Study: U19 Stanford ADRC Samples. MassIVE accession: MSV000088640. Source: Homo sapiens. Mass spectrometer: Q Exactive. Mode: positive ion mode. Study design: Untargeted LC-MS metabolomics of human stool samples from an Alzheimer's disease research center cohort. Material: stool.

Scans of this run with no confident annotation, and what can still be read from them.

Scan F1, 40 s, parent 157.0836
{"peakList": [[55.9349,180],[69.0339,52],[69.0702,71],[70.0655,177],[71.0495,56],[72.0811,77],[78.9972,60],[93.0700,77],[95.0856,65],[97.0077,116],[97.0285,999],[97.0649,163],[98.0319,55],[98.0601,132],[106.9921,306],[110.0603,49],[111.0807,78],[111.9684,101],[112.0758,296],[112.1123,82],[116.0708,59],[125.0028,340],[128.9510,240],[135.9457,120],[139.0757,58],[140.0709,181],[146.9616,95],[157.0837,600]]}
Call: Fragments with one fitting formula: 116.0708 C5H10NO2+, 112.0758 C6H10NO+, 98.0601 C5H8NO+, 97.0285 C5H5O2+.

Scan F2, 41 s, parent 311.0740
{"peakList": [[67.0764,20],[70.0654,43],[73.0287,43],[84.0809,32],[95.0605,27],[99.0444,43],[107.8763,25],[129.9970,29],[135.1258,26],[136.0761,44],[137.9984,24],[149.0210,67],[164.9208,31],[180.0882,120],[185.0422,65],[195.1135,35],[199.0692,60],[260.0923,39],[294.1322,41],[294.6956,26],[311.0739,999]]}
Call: Formula candidates: C10H11N6O6+, score 0.09. Losses from the precursor: C6H10O5 to 149.0210. Fragments with one fitting formula: 136.0761 C8H10NO+, 99.0444 C5H7O2+, 95.0605 C5H7N2+, 84.0809 C5H10N+, 73.0287 C3H5O2+, 70.0654 C4H8N+. Possible markers: 136.0761 (tyrosine immonium), 84.0809 (lysine or pipecolate immonium), 70.0654 (proline immonium).

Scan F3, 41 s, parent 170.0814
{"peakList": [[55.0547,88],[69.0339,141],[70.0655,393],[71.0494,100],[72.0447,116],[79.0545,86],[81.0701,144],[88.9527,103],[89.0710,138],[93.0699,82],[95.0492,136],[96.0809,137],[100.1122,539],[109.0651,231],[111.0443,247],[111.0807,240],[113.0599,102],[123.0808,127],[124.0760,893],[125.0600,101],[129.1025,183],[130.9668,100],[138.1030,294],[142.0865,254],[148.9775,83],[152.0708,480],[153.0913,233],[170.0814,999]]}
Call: C8H12NO3+; most likely C8H11NO3 as [M+H]+. No structure assigned.
Annotated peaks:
m/z 170.0814 precursor
m/z 152.0708 C8H10NO2+ loss of H2O
m/z 142.0865 C7H12NO2+ loss of CO
m/z 125.0600 C7H9O2+ loss of CH3NO
m/z 124.0760 C7H10NO+ loss of CH2O2
m/z 113.0599 C6H9O2+ loss of C2H3NO
m/z 111.0807 C7H11O+ loss of CHNO2
m/z 111.0443 C6H7O2+ loss of C2H5NO
m/z 109.0651 C7H9O+ loss of CH3NO2
m/z 96.0809 C6H10N+ loss of C2H2O3
m/z 95.0492 C6H7O+ loss of C2H5NO2
m/z 93.0699 C7H9+ loss of CH3NO3
m/z 81.0701 C6H9+ loss of C2H3NO3
m/z 79.0545 C6H7+ loss of C2H5NO3
m/z 72.0447 C3H6NO+ loss of C5H6O2
m/z 71.0494 C4H7O+ loss of C4H5NO2
m/z 70.0655 C4H8N+
m/z 69.0339 C4H5O+
m/z 55.0547 C4H7+

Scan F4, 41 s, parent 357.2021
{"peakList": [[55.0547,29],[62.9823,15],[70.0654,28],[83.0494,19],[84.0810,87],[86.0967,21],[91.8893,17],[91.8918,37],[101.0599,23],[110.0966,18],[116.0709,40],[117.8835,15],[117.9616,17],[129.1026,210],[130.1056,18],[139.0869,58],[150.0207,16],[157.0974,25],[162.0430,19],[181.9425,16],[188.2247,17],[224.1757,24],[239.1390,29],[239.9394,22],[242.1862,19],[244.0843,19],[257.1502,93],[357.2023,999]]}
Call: Formula candidates: C17H29N2O6+, score 0.19. Fragments with one fitting formula: 157.0974 C7H13N2O2+, 139.0869 C7H11N2O+, 129.1026 C6H13N2O+, 116.0709 C5H10NO2+, 110.0966 C7H12N+, 101.0599 C5H9O2+, 86.0967 C5H12N+, 84.0810 C5H10N+, 83.0494 C5H7O+, 70.0654 C4H8N+, 55.0547 C4H7+. Possible markers: 84.0810 (lysine or pipecolate immonium).

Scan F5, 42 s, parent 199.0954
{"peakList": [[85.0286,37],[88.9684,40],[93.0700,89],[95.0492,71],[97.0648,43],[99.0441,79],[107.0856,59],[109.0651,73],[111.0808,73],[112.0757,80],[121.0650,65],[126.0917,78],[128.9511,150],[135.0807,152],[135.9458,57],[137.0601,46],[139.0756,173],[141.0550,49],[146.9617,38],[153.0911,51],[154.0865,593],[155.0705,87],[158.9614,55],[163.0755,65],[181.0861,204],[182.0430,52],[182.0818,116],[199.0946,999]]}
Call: Losses from the precursor: H2O to 181.0861. Fragments with one fitting formula: 155.0705 C8H11O3+, 154.0865 C8H12NO2+, 141.0550 C7H9O3+, 135.0807 C9H11O+, 126.0917 C7H12NO+, 121.0650 C8H9O+, 111.0808 C7H11O+, 109.0651 C7H9O+, 107.0856 C8H11+, 99.0441 C5H7O2+, 97.0648 C6H9O+, 95.0492 C6H7O+, 93.0700 C7H9+, 85.0286 C4H5O2+.

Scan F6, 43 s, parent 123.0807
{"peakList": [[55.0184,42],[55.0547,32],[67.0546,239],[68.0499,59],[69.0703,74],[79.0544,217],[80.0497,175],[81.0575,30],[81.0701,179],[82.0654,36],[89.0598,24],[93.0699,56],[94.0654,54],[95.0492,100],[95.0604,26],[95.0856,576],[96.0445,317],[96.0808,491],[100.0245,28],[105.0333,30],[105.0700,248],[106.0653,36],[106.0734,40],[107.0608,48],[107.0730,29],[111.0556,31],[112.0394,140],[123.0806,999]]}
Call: C8H11O+; most likely C8H10O as [M+H]+. No structure assigned.
Annotated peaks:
m/z 123.0806 precursor
m/z 105.0700 C8H9+ loss of H2O
m/z 95.0856 C7H11+ loss of CO
m/z 95.0492 C6H7O+ loss of C2H4
m/z 93.0699 C7H9+ loss of CH2O
m/z 81.0701 C6H9+ loss of C2H2O
m/z 79.0544 C6H7+ loss of C2H4O
m/z 69.0703 C5H9+ loss of C3H2O
m/z 67.0546 C5H7+ loss of C3H4O
m/z 55.0547 C4H7+ loss of C4H4O
m/z 55.0184 C3H3O+ loss of C5H8

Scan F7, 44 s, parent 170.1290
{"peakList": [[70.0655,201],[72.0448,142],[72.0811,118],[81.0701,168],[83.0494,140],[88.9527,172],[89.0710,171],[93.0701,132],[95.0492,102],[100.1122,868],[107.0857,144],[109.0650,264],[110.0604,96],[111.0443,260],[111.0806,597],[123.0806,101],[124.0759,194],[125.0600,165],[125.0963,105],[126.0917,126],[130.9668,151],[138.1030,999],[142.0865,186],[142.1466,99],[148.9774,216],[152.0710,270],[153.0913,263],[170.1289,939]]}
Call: Ion formula probably C8H16N3O+.
Annotated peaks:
m/z 170.1289 precursor
m/z 138.1030 C7H12N3+ loss of CH4O
m/z 126.0917 C7H12NO+ loss of CH4N2
m/z 124.0759 C7H10NO+ loss of CH6N2
m/z 111.0806 C7H11O+ loss of CH5N3
m/z 110.0604 C6H8NO+ loss of C2H8N2
m/z 109.0650 C7H9O+ loss of CH7N3
m/z 100.1122 C6H14N+ loss of C2H2N2O
m/z 95.0492 C6H7O+ loss of C2H9N3
m/z 93.0701 C7H9+ loss of CH7N3O
m/z 89.0710 C3H9N2O+ loss of C5H7N
m/z 83.0494 C5H7O+ loss of C3H9N3
m/z 81.0701 C6H9+ loss of C2H7N3O
m/z 72.0811 C4H10N+ loss of C4H6N2O
m/z 72.0448 C3H6NO+ loss of C5H10N2
m/z 70.0655 C4H8N+

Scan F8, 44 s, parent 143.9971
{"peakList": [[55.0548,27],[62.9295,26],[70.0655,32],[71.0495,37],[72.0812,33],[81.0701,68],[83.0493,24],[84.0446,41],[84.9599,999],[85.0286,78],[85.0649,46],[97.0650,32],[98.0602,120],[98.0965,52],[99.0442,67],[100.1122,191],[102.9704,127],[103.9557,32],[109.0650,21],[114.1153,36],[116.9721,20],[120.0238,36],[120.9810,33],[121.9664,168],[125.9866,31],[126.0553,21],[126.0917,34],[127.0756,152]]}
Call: Unassigned.

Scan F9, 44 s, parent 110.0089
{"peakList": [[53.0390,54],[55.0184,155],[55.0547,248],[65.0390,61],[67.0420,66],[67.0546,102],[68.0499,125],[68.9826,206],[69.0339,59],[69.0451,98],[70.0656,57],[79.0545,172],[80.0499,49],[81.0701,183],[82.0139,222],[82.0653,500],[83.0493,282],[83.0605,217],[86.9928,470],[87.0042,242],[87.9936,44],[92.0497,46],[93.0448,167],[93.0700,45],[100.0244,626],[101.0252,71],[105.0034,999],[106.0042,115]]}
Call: Probably not a sample metabolite as such: magnesium adduct ion, MgC3H4NO2+.

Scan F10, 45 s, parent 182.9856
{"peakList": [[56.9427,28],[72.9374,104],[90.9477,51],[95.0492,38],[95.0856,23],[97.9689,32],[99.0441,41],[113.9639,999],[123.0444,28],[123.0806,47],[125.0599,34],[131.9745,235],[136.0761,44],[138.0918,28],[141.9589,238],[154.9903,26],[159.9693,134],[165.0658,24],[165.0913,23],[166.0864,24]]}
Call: Likely inorganic or metal-containing ion.

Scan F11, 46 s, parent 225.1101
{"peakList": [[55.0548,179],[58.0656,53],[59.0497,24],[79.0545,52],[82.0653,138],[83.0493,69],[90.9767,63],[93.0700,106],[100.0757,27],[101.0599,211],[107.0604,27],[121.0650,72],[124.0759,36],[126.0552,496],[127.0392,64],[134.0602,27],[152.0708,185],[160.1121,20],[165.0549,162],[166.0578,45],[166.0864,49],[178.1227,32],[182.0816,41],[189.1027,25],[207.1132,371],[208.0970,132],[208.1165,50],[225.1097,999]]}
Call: Ion formula probably C10H18NaO4+. A better scan would help confirm this.

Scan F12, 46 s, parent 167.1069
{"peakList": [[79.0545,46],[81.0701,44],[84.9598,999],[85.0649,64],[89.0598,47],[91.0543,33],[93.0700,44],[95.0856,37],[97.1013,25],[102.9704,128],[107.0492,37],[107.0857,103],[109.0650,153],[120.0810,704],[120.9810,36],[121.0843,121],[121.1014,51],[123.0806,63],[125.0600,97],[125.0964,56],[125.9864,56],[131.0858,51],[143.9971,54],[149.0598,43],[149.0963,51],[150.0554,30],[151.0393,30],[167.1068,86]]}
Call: Losses from the precursor: C2H4O2 to 107.0857. Fragments with one fitting formula: 149.0963 C10H13O+, 125.0964 C8H13O+, 125.0600 C7H9O2+, 123.0806 C8H11O+, 121.1014 C9H13+, 120.0810 C8H10N+, 109.0650 C7H9O+, 107.0857 C8H11+, 85.0649 C5H9O+. Possible markers: 120.0810 (phenylalanine immonium).

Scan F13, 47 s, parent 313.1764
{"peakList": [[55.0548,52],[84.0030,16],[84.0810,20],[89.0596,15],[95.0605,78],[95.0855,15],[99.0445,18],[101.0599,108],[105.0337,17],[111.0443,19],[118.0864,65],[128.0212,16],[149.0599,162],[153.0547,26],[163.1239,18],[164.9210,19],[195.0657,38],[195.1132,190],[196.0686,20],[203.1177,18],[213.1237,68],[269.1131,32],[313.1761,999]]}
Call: Ion formula probably C15H25N2O5+. A better scan would help confirm this.
Annotated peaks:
m/z 313.1761 precursor
m/z 269.1131 C12H17N2O5+ loss of C3H8
m/z 213.1237 C10H17N2O3+
m/z 203.1177 C12H15N2O+
m/z 195.1132 C10H15N2O2+
m/z 195.0657 C10H11O4+
m/z 163.1239 C10H15N2+
m/z 153.0547 C8H9O3+
m/z 149.0599 C9H9O2+
m/z 118.0864 C5H12NO2+
m/z 111.0443 C6H7O2+
m/z 105.0337 C7H5O+
m/z 101.0599 C5H9O2+
m/z 99.0445 C5H7O2+
m/z 95.0855 C7H11+
m/z 95.0605 C5H7N2+
m/z 89.0596 C4H9O2+
m/z 84.0810 C5H10N+
m/z 55.0548 C4H7+

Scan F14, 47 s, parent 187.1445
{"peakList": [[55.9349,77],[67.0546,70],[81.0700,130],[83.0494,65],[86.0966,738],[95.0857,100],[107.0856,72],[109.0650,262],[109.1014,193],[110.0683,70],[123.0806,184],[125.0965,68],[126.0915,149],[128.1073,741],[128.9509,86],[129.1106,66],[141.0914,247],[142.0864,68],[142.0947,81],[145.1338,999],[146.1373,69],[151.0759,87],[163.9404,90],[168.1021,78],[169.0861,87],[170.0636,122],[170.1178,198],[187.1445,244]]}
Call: Likely N-(5-acetamidopentyl)acetamide, CC(=O)NCCCCCNC(C)=O (C9H18N2O2, [M+H]+). Class: Carboxylic acids and derivatives.
Possible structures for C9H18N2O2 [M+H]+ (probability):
0.73 N-(5-acetamidopentyl)acetamide, CC(=O)NCCCCCNC(C)=O
0.27 not listed
Annotated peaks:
m/z 187.1445 precursor
m/z 170.1178 C9H16NO2+ loss of NH3
m/z 145.1338 C7H17N2O+ loss of C2H2O
m/z 142.0864 C7H12NO2+ loss of C2H7N
m/z 141.0914 C8H13O2+ loss of CH6N2
m/z 128.1073 C7H14NO+ loss of C2H5NO
m/z 126.0915 C7H12NO+ loss of C2H7NO
m/z 125.0965 C8H13O+ loss of CH6N2O
m/z 123.0806 C8H11O+ loss of CH8N2O
m/z 109.1014 C8H13+ loss of CH6N2O2
m/z 109.0650 C7H9O+ loss of C2H10N2O
m/z 107.0856 C8H11+ loss of CH8N2O2
m/z 95.0857 C7H11+ loss of C2H8N2O2
m/z 86.0966 C5H12N+
m/z 83.0494 C5H7O+
m/z 81.0700 C6H9+
m/z 67.0546 C5H7+

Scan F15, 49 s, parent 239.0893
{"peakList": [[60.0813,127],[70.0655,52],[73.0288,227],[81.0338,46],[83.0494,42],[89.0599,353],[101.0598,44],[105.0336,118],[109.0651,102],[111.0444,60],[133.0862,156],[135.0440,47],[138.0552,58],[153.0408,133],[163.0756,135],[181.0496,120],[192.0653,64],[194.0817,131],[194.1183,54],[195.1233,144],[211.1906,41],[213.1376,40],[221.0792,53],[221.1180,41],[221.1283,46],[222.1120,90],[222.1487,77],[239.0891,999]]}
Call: Losses from the precursor: H2O to 221.0792. Fragments with one fitting formula: 133.0862 C6H13O3+, 111.0444 C6H7O2+, 109.0651 C7H9O+, 101.0598 C5H9O2+, 89.0599 C4H9O2+, 83.0494 C5H7O+, 81.0338 C5H5O+, 73.0288 C3H5O2+, 70.0655 C4H8N+, 60.0813 C3H10N+. Possible markers: 133.0862 (polyethylene glycol unit), 89.0599 (polyethylene glycol unit).

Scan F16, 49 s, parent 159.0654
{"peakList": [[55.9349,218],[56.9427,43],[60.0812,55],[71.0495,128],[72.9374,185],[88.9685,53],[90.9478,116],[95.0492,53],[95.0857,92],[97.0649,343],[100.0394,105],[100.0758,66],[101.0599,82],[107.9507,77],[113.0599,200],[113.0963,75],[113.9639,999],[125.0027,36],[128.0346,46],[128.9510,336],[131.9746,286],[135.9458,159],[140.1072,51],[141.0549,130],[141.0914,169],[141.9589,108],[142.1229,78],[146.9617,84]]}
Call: C7H11O4+; most likely C7H10O4 as [M+H]+. No structure assigned. Much of the strong signal is not assigned to this ion.

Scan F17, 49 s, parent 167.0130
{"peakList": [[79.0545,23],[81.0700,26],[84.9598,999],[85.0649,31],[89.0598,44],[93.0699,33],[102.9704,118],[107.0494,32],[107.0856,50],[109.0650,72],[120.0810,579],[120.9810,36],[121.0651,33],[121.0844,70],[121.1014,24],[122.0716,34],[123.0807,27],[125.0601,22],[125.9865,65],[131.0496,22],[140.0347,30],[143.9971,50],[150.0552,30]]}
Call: Probably not a sample metabolite as such: calcium adduct ion, CaC5H7N2O2+. A better scan would help confirm this.

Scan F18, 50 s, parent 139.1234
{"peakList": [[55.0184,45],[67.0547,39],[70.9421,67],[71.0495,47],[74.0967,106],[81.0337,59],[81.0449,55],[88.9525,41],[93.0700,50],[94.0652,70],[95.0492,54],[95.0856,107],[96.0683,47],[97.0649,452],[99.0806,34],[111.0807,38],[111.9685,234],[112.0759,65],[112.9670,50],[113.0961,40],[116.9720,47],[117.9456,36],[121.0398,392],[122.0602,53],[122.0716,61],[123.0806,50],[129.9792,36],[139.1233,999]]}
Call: Ion formula probably C8H15N2+. Another ion of the same compound would help confirm this.

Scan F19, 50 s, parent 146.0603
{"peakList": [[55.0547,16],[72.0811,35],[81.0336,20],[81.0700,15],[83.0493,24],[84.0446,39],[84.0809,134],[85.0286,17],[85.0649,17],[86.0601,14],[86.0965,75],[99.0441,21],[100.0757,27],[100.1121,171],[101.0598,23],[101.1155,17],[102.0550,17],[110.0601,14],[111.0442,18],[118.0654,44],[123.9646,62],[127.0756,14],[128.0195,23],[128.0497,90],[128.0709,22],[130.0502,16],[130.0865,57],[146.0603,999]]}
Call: Ion formula C9H8NO+; adduct and structure open. A better scan would help confirm this.
